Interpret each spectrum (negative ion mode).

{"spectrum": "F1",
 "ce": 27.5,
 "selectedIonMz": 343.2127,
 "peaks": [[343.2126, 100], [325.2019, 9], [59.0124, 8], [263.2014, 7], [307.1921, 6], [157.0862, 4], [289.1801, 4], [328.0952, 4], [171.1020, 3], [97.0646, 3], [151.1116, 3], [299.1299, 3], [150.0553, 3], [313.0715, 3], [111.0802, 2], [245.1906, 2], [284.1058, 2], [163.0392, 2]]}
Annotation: Composition C18H31O6-; not identified further.

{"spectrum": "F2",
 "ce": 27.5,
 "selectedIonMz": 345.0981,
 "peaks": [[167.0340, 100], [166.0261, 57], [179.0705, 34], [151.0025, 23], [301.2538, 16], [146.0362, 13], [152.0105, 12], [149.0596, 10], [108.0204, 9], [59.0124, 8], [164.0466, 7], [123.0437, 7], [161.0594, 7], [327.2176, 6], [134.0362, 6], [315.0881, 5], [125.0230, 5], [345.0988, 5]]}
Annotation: Composition C18H17O7-; not identified further.

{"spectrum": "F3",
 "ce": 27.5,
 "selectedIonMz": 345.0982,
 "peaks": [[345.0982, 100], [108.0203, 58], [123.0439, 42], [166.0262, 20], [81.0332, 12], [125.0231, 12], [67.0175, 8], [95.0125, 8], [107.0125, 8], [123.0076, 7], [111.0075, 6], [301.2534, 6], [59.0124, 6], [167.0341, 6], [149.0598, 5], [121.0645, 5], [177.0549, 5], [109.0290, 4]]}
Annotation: Ion formula probably C18H17O7-.

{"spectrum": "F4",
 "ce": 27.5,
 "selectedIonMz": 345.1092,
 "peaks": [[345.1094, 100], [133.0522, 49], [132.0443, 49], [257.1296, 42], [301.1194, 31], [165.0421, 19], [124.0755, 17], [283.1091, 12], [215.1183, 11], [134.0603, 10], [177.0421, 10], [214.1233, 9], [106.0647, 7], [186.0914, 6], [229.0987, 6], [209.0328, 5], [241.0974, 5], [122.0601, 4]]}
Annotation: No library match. Formula: undetermined. Losses from the precursor: CO2 to 301.1194. Fragments with one fitting formula: 165.0421 C6H5N4O2-, 133.0522 C6H5N4-.

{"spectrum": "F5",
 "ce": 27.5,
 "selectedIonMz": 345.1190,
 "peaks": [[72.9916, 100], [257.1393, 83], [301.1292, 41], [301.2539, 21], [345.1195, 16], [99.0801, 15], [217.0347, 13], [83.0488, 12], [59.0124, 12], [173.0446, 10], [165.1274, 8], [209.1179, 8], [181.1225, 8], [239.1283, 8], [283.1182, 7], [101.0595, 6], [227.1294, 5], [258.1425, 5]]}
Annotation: C15H21O9-; most likely C15H22O9 as [M-H]-. No structure assigned.

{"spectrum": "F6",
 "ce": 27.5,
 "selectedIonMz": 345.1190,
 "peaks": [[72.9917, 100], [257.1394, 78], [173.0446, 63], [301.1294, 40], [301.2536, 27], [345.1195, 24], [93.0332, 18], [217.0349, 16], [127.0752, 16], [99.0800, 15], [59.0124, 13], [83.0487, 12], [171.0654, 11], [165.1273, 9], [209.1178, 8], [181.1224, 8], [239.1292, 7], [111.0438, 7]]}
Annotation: C15H21O9-; most likely C15H22O9 as [M-H]-. No structure assigned.

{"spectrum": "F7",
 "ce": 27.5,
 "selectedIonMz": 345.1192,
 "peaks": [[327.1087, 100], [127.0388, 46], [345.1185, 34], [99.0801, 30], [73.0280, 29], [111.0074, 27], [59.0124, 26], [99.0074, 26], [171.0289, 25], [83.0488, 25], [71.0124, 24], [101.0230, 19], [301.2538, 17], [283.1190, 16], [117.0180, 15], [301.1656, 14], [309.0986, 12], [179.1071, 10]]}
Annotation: Ion formula probably C15H21O9-.

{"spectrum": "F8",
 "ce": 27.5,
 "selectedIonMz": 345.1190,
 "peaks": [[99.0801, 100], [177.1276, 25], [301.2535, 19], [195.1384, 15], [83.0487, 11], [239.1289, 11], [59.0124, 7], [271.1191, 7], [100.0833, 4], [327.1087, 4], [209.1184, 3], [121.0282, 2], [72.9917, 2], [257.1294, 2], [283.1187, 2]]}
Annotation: C15H21O9-; most likely C15H22O9 as [M-H]-. No structure assigned.

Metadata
Organism listed for the study: Ginkgo biloba
MS platform: Q Exactive
Project: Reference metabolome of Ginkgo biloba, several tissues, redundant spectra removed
